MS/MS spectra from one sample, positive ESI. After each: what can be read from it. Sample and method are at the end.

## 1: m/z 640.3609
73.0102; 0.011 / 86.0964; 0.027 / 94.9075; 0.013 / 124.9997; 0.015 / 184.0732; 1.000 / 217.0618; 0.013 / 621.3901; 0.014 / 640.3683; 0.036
Formula candidates: C33H55NO9P+ (81% of fragment height). It comes off at 135 s. CE 30.

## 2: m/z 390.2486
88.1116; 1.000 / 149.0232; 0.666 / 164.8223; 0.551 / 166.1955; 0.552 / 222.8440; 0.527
Ion formula probably C19H36NO7+. This scan alone may not settle the call. It comes off at 135 s. CE 30.
Fragment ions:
  88.1116 C5H14N+
  149.0232 C8H5O3+

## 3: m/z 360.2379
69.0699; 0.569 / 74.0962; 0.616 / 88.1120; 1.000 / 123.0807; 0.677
Ion formula probably C18H34NO6+. The spectrum may be mixed. It comes off at 136 s. CE 30.
Fragment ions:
  69.0699 C5H9+
  74.0962 C4H12N+
  88.1120 C5H14N+
  123.0807 C8H11O+

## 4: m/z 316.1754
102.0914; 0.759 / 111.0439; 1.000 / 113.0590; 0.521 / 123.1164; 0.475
Ion formula probably C15H26NO6+. The spectrum may be mixed. It comes off at 135 s. CE 30.
Fragment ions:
  102.0914 C5H12NO+
  111.0439 C6H7O2+
  113.0590 C6H9O2+
  123.1164 C9H15+ loss of C6H11NO6

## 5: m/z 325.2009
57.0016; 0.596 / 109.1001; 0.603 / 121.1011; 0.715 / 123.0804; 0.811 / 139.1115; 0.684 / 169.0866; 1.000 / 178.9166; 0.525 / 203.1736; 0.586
Ion formula probably C18H29O5+. This scan alone may not settle the call. The spectrum may be mixed. It comes off at 136 s. CE 30.
Fragment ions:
  109.1001 C8H13+
  121.1011 C9H13+
  123.0804 C8H11O+
  139.1115 C9H15O+ loss of C9H14O4
  169.0866 C9H13O3+ loss of C9H16O2

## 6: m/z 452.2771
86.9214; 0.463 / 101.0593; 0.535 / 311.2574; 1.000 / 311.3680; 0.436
Ion formula probably C21H43NO7P+. The spectrum may be mixed. It comes off at 136 s. CE 30.
Fragment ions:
  101.0593 C5H9O2+
  311.2574 C19H35O3+ loss of C2H8NO4P

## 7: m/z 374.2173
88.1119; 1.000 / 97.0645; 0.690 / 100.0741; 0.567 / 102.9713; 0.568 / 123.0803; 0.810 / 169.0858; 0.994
Ion formula probably C18H32NO7+. This ion alone may not settle the call. The spectrum may be mixed. It comes off at 136 s. CE 30.
Fragment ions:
  88.1119 C5H14N+
  97.0645 C6H9O+
  123.0803 C8H11O+
  169.0858 C9H13O3+

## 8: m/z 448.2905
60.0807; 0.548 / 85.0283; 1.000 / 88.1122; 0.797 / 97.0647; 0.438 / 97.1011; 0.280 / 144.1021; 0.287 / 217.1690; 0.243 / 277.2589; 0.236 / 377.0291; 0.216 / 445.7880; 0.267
Small ions: 97.1011 C7H13+, 97.0647 C6H9O+, 88.1122 C5H14N+, 85.0283 C4H5O2+, 60.0807 C3H10N+. The spectrum may be mixed. It comes off at 136 s. CE 30.

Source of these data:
Organism or sample type: Caenorhabditis elegans
MS platform: Thermo Orbitrap ID-X Tribrid
Sample: time: day 1 adult; medium: NGM plates with OP50, 51 mM NaCl; method: positive mode lipidomics, C18; material: whole worms (day 1 adults); genotype: wild type; sample source: C.Elegans tissue
Data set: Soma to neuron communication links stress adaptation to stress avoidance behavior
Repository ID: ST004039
